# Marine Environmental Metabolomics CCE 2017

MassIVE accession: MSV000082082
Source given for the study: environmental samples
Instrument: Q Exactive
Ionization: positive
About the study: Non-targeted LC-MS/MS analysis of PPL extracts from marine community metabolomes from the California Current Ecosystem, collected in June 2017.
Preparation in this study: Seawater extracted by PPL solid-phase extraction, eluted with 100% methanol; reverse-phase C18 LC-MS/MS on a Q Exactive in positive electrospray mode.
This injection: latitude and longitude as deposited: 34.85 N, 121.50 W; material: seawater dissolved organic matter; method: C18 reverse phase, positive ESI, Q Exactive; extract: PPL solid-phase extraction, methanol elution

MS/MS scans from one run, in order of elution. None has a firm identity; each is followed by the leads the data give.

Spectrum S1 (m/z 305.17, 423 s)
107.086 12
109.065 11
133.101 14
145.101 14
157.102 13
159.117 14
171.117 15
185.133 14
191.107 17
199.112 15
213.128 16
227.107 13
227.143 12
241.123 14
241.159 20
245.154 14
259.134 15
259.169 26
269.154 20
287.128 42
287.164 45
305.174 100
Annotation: Likely calcium adduct ion: CaC13H31NO2S+. (p = 0.53)

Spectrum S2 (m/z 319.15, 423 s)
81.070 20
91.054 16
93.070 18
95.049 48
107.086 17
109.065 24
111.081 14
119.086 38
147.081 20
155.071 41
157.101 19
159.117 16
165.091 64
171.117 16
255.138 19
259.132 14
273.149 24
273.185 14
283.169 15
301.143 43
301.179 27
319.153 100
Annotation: Low-mass fragments fit 159.117 C12H15+, 155.071 C8H11O3+, 119.086 C9H11+, 111.081 C7H11O+, 109.065 C7H9O+, 107.086 C8H11+, 95.049 C6H7O+, 93.070 C7H9+, 91.054 C7H7+, 81.070 C6H9+.

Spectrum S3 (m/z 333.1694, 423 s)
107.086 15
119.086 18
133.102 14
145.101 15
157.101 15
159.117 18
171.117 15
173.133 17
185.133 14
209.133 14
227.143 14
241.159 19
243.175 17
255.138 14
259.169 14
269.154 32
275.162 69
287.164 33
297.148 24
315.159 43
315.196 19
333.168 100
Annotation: Low-mass fragments fit 173.133 C13H17+, 171.117 C13H15+, 159.117 C12H15+, 119.086 C9H11+, 107.086 C8H11+.

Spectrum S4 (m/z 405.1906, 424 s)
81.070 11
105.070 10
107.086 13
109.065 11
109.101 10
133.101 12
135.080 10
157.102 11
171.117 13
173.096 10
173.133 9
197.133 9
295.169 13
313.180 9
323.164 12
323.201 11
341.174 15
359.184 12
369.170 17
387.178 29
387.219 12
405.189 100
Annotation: Low-mass fragments fit 173.133 C13H17+, 171.117 C13H15+, 135.080 C9H11O+, 109.101 C8H13+, 109.065 C7H9O+, 107.086 C8H11+, 105.070 C8H9+, 81.070 C6H9+.

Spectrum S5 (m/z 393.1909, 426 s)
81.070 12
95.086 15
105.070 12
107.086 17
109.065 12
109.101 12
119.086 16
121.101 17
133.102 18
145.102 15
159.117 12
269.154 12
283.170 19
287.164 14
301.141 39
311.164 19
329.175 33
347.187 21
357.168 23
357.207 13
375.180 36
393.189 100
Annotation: Low-mass fragments fit 159.117 C12H15+, 121.101 C9H13+, 119.086 C9H11+, 109.101 C8H13+, 109.065 C7H9O+, 107.086 C8H11+, 105.070 C8H9+, 95.086 C7H11+, 81.070 C6H9+.

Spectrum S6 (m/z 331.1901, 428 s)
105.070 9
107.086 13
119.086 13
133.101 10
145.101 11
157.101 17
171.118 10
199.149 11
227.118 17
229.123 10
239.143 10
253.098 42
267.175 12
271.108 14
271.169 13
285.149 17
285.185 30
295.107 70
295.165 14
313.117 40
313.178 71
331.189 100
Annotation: Low-mass fragments fit 171.118 C13H15+, 119.086 C9H11+, 107.086 C8H11+, 105.070 C8H9+.

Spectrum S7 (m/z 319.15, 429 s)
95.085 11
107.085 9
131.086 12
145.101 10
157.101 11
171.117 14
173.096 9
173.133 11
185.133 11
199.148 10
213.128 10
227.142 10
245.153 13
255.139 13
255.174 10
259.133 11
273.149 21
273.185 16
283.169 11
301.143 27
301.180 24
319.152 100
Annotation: Low-mass fragments fit 173.133 C13H17+, 131.086 C10H11+, 107.085 C8H11+, 95.085 C7H11+.

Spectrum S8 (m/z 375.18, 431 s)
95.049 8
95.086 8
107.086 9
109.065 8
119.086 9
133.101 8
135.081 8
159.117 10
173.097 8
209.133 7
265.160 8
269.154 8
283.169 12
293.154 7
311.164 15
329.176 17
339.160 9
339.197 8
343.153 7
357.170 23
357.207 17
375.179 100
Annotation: Low-mass fragments fit 159.117 C12H15+, 135.081 C9H11O+, 119.086 C9H11+, 109.065 C7H9O+, 107.086 C8H11+, 95.086 C7H11+, 95.049 C6H7O+.

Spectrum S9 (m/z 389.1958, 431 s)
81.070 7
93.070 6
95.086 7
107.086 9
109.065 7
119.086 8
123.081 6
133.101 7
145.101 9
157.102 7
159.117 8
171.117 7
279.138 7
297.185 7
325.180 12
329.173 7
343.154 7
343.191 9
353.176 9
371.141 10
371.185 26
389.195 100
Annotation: Low-mass fragments fit 171.117 C13H15+, 159.117 C12H15+, 123.081 C8H11O+, 119.086 C9H11+, 109.065 C7H9O+, 107.086 C8H11+, 95.086 C7H11+, 93.070 C7H9+, 81.070 C6H9+.

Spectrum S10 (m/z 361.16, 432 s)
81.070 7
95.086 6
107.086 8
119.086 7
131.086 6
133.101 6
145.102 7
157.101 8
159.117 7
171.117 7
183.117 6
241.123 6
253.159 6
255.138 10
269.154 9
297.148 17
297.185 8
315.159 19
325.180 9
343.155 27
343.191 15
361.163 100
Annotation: Likely calcium adduct ion: CaC15H31NO4S+. (p = 0.56)

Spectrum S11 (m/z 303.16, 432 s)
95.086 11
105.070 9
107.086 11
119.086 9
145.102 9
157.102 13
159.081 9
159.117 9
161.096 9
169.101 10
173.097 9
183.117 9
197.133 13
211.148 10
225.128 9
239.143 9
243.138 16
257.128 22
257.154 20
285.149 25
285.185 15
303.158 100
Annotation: Low-mass fragments fit 169.101 C13H13+, 159.117 C12H15+, 119.086 C9H11+, 107.086 C8H11+, 105.070 C8H9+, 95.086 C7H11+.

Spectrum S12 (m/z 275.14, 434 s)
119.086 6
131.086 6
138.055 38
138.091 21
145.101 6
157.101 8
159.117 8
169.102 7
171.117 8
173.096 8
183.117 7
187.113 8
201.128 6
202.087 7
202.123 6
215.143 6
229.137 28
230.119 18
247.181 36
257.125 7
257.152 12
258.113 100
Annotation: Low-mass fragments fit 171.117 C13H15+, 169.102 C13H13+, 159.117 C12H15+, 138.091 C8H12NO+, 138.055 C7H8NO2+, 131.086 C10H11+, 119.086 C9H11+.

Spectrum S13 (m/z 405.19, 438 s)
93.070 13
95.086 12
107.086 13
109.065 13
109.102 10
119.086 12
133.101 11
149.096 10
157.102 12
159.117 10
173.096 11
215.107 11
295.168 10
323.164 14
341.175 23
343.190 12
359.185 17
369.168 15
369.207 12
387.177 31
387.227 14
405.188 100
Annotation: Low-mass fragments fit 159.117 C12H15+, 149.096 C10H13O+, 119.086 C9H11+, 109.102 C8H13+, 109.065 C7H9O+, 107.086 C8H11+, 95.086 C7H11+, 93.070 C7H9+.

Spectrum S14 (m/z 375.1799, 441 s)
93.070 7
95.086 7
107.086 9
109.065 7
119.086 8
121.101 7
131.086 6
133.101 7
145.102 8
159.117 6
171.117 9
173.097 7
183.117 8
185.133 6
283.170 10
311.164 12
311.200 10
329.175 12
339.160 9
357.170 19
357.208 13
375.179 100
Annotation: Low-mass fragments fit 171.117 C13H15+, 159.117 C12H15+, 131.086 C10H11+, 121.101 C9H13+, 119.086 C9H11+, 109.065 C7H9O+, 107.086 C8H11+, 95.086 C7H11+, 93.070 C7H9+.

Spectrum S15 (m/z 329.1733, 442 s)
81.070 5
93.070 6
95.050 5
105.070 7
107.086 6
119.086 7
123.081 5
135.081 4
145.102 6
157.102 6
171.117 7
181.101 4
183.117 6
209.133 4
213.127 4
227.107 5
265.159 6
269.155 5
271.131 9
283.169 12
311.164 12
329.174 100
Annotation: Low-mass fragments fit 171.117 C13H15+, 135.081 C9H11O+, 123.081 C8H11O+, 119.086 C9H11+, 107.086 C8H11+, 105.070 C8H9+, 95.050 C6H7O+, 93.070 C7H9+, 81.070 C6H9+.

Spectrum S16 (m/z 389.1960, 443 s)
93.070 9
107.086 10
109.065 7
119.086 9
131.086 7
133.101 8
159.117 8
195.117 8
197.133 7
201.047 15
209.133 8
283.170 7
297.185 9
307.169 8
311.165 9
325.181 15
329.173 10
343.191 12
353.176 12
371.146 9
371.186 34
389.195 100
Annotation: Low-mass fragments fit 159.117 C12H15+, 131.086 C10H11+, 119.086 C9H11+, 109.065 C7H9O+, 107.086 C8H11+, 93.070 C7H9+.

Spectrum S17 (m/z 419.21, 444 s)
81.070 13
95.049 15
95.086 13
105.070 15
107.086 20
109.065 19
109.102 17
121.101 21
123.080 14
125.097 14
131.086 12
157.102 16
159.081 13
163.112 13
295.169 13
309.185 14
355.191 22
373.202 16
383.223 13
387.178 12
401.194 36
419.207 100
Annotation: Low-mass fragments fit 163.112 C11H15O+, 131.086 C10H11+, 125.097 C8H13O+, 123.080 C8H11O+, 121.101 C9H13+, 109.102 C8H13+, 109.065 C7H9O+, 107.086 C8H11+, 105.070 C8H9+, 95.086 C7H11+, 95.049 C6H7O+, 81.070 C6H9+.

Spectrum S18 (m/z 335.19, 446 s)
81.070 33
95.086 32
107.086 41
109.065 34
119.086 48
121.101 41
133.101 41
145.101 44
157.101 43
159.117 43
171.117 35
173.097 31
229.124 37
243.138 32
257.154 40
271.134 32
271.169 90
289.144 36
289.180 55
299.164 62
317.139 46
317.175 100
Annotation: Likely calcium adduct ion: CaC18H31O3+. (p = 0.65)

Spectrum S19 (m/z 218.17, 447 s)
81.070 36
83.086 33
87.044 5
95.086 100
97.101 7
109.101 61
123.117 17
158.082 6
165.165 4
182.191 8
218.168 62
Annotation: Low-mass fragments fit 97.101 C7H13+, 83.086 C6H11+.

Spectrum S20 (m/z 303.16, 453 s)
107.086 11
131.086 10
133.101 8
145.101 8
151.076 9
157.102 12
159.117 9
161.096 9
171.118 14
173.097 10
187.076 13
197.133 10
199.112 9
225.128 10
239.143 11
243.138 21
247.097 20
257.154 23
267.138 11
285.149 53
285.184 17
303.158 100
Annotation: Low-mass fragments fit 171.118 C13H15+, 159.117 C12H15+, 131.086 C10H11+, 107.086 C8H11+.

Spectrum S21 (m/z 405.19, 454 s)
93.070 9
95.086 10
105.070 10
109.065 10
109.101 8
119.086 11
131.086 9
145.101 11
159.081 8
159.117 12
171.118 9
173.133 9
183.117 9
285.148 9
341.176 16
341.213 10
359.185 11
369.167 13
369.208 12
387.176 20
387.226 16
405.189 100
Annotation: Low-mass fragments fit 173.133 C13H17+, 171.118 C13H15+, 159.117 C12H15+, 131.086 C10H11+, 119.086 C9H11+, 109.101 C8H13+, 109.065 C7H9O+, 105.070 C8H9+, 95.086 C7H11+, 93.070 C7H9+.

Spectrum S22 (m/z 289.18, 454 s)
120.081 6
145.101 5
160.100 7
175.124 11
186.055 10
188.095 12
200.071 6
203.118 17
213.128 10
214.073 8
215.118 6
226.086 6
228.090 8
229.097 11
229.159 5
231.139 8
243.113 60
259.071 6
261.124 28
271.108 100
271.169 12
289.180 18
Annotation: Unknown.
